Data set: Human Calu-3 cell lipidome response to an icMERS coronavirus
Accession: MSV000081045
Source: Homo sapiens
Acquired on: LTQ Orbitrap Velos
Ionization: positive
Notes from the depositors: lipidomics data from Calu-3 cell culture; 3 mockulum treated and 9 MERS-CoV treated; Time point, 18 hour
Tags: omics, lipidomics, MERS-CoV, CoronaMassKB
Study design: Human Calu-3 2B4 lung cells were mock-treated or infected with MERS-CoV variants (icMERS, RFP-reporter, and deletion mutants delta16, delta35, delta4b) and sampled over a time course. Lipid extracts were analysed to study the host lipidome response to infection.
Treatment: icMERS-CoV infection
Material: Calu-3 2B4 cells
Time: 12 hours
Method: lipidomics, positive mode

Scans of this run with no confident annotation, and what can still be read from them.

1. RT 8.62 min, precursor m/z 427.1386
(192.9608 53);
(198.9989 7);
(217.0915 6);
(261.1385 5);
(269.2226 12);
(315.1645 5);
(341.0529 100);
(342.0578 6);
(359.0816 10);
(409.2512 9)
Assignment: Ion formula probably C23H23O8+. This scan alone may not settle the call. Much of the strong signal is not assigned to this ion.

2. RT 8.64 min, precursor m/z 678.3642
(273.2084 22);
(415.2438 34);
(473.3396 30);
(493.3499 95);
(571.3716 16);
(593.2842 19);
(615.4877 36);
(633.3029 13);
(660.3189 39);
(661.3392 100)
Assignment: Ion formula probably C40H48N5O5+.

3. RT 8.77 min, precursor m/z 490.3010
(101.0595 6) "C5H9O2+";
(111.0440 25) "C6H7O2+";
(119.0854 5) "C9H11+";
(129.0547 30) "C6H9O3+";
(183.1017 26) "C10H15O3+";
(201.1124 100) "C10H17O4+";
(255.1593 10) "C14H23O4+";
(329.1591 7) "C16H25O7+ (C8H19NO2 lost)";
(401.2177 14) "C20H33O8+ (C4H11NO lost)";
(473.1708 5)
Assignment: C24H44NO9+; most likely C24H40O9 as [M+NH4]+. No structure assigned.

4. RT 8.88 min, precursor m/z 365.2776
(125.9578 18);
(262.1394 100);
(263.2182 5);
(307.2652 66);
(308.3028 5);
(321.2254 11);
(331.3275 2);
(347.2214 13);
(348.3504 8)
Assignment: Composition C19H38N2NaO3+; not identified further. This scan alone may not settle the call. Much of the strong signal is not assigned to this ion.

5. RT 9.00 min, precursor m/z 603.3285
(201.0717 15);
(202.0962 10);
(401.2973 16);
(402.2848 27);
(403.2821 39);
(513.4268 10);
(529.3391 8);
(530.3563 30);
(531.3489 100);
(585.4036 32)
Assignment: Ion formula probably C30H49O12+. The selected precursor is its M+2 isotope peak.

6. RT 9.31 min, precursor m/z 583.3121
(101.0596 15) "C5H9O2+";
(111.0441 73) "C6H7O2+";
(119.0856 18) "C9H11+";
(129.0548 57) "C6H9O3+";
(137.0962 6) "C9H13O+";
(165.0912 55) "C10H13O2+";
(183.1018 100) "C10H15O3+";
(201.1125 76) "C10H17O4+";
(255.1595 60) "C14H23O4+";
(293.1384 9) "C16H21O5+"
Assignment: Ion formula probably C30H47O11+.
Ranked candidates for C30H48O12 [M+H-H2O]+: (AA-BD)3 cyclic, O=C1CCCCC(=O)OCCCCOC(=O)CCCCC(=O)OCCCCOC(=O)CCCCC(=O)OCCCCO1: 0.10 | not listed: 0.90

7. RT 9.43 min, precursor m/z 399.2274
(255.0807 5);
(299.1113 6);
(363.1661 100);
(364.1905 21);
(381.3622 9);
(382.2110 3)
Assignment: Ion formula probably C23H31N2O4+. Another ion of the same compound would help confirm this. Much of the strong signal is not assigned to this ion.

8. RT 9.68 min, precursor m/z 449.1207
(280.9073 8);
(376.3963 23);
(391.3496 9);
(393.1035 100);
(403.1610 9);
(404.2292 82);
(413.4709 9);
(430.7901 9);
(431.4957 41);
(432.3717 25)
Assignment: Ion formula probably C23H22NaO8+. Another ion of the same compound would help confirm this.

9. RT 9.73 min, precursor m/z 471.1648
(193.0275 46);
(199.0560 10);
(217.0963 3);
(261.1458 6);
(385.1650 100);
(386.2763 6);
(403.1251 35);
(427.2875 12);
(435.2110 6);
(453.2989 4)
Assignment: Composition C25H27O9+; not identified further. Another ion of the same compound would help confirm this.

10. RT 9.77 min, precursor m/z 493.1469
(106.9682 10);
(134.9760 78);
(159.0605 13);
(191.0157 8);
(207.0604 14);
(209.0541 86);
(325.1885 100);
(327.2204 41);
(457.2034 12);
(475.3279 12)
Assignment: Composition C25H26NaO9+; not identified further. Another ion of the same compound would help confirm this. Much of the strong signal is not assigned to this ion.

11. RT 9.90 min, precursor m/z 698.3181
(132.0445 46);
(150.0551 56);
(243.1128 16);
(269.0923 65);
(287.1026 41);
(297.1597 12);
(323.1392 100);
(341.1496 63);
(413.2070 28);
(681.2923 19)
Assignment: Mass differences fit NH3 to 681.2923.

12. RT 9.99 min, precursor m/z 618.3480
(101.0596 6) "C5H9O2+";
(111.0441 27) "C6H7O2+";
(129.0548 30) "C6H9O3+";
(183.1018 31) "C10H15O3+";
(201.1125 100) "C10H17O4+";
(255.1595 18) "C14H23O4+";
(311.1496 7) "C16H23O6+";
(329.1599 12) "C16H25O7+";
(383.2071 6) "C20H31O7+";
(401.2176 24) "C20H33O8+"
Assignment: Tentatively (AA-BD)3 cyclic, O=C1CCCCC(=O)OCCCCOC(=O)CCCCC(=O)OCCCCOC(=O)CCCCC(=O)OCCCCO1 (C30H48O12, [M+NH4]+).
Ranked candidates for C30H48O12 [M+NH4]+: (AA-BD)3 cyclic, O=C1CCCCC(=O)OCCCCOC(=O)CCCCC(=O)OCCCCOC(=O)CCCCC(=O)OCCCCO1: 0.67 | not listed: 0.33

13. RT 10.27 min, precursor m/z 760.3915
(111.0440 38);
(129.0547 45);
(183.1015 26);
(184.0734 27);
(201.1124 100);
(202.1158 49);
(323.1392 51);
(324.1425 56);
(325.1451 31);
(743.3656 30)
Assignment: Mass differences fit NH3 to 743.3656. Fragments with one fitting formula: 129.0547 C6H9O3+, 111.0440 C6H7O2+.

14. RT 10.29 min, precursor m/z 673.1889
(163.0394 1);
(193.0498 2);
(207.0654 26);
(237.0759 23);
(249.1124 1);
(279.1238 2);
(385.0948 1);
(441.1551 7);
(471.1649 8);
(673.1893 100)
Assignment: Formula candidates: C34H34NaO13+ (score 0.54, explains 100%). Top candidate: [M+Na]+ of C34H34O13. If C34H34NaO13+: peaks explained: 471.1649 C25H27O9+, 441.1551 C24H25O8+, 385.0948 C11H22NaO13+, 279.1238 C15H19O5+, 249.1124 C14H17O4+, 237.0759 C12H13O5+, 207.0654 C11H11O4+, 193.0498 C10H9O4+, 163.0394 C9H7O3+.

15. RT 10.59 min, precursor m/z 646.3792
(111.0442 9) "C6H7O2+";
(129.0546 9) "C6H9O3+";
(147.0648 3);
(183.1017 24) "C10H15O3+";
(201.1125 100) "C10H17O4+";
(255.1594 45) "C14H23O4+";
(401.2174 28) "C20H33O8+";
(455.2625 6) "C24H39O8+ (C8H17NO4 lost)";
(601.3214 8) "C30H49O12+ (C2H7N lost)";
(646.3833 4) "C32H56NO12+ (precursor)"
Assignment: Ion formula probably C32H56NO12+.
Ranked candidates for C32H52O12 [M+NH4]+: O=C1CCCCCCC(=O)OCCCCOC(=O)CCCCC(=O)OCCCCOC(=O)CCCCC(=O)OCCCCO1 (in silico): 0.10 | not listed: 0.90

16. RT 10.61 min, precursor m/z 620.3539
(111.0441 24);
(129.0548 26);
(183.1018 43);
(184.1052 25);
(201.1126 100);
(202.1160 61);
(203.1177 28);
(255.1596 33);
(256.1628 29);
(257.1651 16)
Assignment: Fragments with one fitting formula: 129.0548 C6H9O3+, 111.0441 C6H7O2+.

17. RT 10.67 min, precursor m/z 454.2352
(135.0803 11) "C9H11O+";
(209.1174 25) "C12H17O3+";
(227.0836 100) "C12H16ClO2+";
(228.9220 3);
(244.1214 3);
(311.8308 3);
(318.2458 4);
(341.8245 3);
(386.1281 5);
(391.3006 14)
Assignment: Ion formula probably C24H37ClNO5+.

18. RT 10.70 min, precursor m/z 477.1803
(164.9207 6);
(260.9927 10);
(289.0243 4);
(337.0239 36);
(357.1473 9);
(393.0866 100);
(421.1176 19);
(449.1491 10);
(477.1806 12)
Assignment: Mass differences fit C4H8 to 421.1176. Formula candidates: C22H29N4O6S+ (score 0.28, explains 93%).

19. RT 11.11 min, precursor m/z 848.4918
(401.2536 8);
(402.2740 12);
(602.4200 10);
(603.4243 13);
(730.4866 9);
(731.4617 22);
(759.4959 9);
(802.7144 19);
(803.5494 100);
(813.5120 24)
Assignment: Ion formula probably C42H72NO16+. The selected precursor is its M+2 isotope peak.

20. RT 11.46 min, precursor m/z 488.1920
(135.0801 33) "C9H11O+";
(161.0961 12) "C11H13O+";
(191.1069 100) "C12H15O2+";
(195.0358 9);
(227.0842 14);
(263.9082 7);
(321.0828 52);
(355.1526 8);
(379.8356 8);
(385.0923 58) "C20H17O8+ (C5H13NO lost)"
Assignment: Ion formula probably C25H30NO9+. Another ion of the same compound would help confirm this.

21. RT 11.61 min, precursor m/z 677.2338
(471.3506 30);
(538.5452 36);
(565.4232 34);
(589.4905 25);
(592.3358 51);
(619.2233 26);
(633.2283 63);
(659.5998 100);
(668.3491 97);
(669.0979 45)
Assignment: Ion formula probably C35H37N2O12+. Another ion of the same compound would help confirm this.

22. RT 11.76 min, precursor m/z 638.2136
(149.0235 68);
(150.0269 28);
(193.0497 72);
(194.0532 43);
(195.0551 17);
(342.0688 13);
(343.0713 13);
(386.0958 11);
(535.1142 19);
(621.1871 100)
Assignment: Mass differences fit NH3 to 621.1871. Formula candidates: C30H35F3N3O7S+ (score 0.09, explains 100%).

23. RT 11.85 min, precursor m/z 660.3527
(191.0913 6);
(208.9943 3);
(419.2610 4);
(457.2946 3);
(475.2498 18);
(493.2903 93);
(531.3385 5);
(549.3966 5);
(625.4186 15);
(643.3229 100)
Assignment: Composition C39H50NO8+; not identified further. This scan alone may not settle the call.

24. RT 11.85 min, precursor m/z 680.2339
(149.0235 57) "C8H5O3+";
(193.0497 42) "C10H9O4+";
(199.0755 8) "C13H11O2+";
(217.0862 8) "C13H13O3+";
(235.0968 8) "C13H15O4+";
(341.0658 10) "C18H13O7+";
(385.0922 12) "C20H17O8+";
(429.1178 10) "C22H21O9+";
(577.1348 15) "C30H25O12+ (C5H13NO lost)";
(663.2076 100) "C35H35O13+ (NH3 lost)"
Assignment: C35H38NO13+; most likely C35H34O13 as [M+NH4]+. No structure assigned.

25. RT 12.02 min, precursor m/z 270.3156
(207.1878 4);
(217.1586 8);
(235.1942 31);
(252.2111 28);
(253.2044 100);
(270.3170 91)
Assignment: Ion formula probably C18H40N+. Much of the strong signal is not assigned to this ion.

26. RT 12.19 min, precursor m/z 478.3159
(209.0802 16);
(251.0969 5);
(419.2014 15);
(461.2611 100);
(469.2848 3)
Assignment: Composition C27H44NO6+; not identified further. This scan alone may not settle the call. Much of the strong signal is not assigned to this ion.

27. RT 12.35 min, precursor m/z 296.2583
(95.0853 33) "C7H11+";
(99.0803 28) "C6H11O+ (C12H23NO lost)";
(109.1011 24) "C8H13+ (C10H21NO2 lost)";
(121.0284 14);
(147.1170 67) "C11H15+ (C7H19NO2 lost)";
(149.0235 100);
(165.1275 18) "C11H17O+ (C7H17NO lost)";
(243.2108 29) "C18H27+ (2 H2O + NH3 lost)";
(261.2216 31) "C18H29O+ (H2O + NH3 lost)";
(279.2320 97) "C18H31O2+ (NH3 lost)"
Assignment: Composition C18H34NO2+; not identified further.

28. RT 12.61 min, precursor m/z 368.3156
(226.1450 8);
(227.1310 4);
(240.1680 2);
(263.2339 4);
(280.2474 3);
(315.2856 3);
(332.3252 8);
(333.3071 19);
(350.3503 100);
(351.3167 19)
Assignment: Composition C22H42NO3+; not identified further. This scan alone may not settle the call. Much of the strong signal is not assigned to this ion.

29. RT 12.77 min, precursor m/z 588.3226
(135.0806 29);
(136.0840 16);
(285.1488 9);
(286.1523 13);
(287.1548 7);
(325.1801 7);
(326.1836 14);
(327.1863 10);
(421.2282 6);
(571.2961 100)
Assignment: Mass differences fit NH3 to 571.2961. Fragments with one fitting formula: 135.0806 C9H11O+.

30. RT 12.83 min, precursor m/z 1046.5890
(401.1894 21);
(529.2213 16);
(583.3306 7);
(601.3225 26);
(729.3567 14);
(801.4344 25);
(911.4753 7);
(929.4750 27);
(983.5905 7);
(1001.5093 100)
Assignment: Ion formula probably C52H88NO20+. This scan alone may not settle the call.
